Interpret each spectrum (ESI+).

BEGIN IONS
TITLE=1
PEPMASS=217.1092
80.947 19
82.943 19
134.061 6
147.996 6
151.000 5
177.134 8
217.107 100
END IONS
Likely inorganic or metal-containing ion. This scan alone may not settle the call. Retention 10.5 min.

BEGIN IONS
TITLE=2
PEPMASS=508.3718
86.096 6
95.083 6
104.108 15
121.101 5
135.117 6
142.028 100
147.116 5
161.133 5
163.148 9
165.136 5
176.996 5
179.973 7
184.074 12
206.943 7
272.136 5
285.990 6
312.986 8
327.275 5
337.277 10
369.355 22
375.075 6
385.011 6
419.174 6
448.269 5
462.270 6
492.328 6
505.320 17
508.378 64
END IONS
Small ions: 163.148 C12H19+, 161.133 C12H17+, 135.117 C10H15+, 121.101 C9H13+, 104.108 C5H14NO+, 86.096 C5H12N+. No formula scored well. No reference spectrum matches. Retention 6.9 min.

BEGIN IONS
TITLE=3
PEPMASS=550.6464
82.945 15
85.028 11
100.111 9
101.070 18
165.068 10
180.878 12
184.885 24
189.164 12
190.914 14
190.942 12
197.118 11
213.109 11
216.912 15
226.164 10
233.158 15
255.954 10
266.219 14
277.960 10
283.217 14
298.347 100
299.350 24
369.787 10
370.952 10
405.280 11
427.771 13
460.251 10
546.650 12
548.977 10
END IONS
Small ions: 101.070 C4H9N2O+, 85.028 C4H5O2+. No formula scored well. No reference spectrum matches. Retention 8.8 min.

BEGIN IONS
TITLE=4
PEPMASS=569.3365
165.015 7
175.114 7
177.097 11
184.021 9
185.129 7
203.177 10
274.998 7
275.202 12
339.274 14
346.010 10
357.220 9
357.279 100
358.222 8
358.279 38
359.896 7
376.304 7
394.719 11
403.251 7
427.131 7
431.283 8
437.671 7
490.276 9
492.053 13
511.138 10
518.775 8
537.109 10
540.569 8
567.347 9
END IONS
Tentative composition C30H49O10+. This scan alone may not settle the call. Retention 4.6 min.
Fragment ions: 403.251 = C24H35O5+; 357.279 = C24H37O2+; 275.202 = C18H27O2+

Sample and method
Species: Homo sapiens
Acquired on: impact
Clinical group: healthy
Method: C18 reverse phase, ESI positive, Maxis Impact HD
Extract: ethanol-water (9:1)
Material: feces
Time: day 0
Dataset: Malawi Legume Study
Accession: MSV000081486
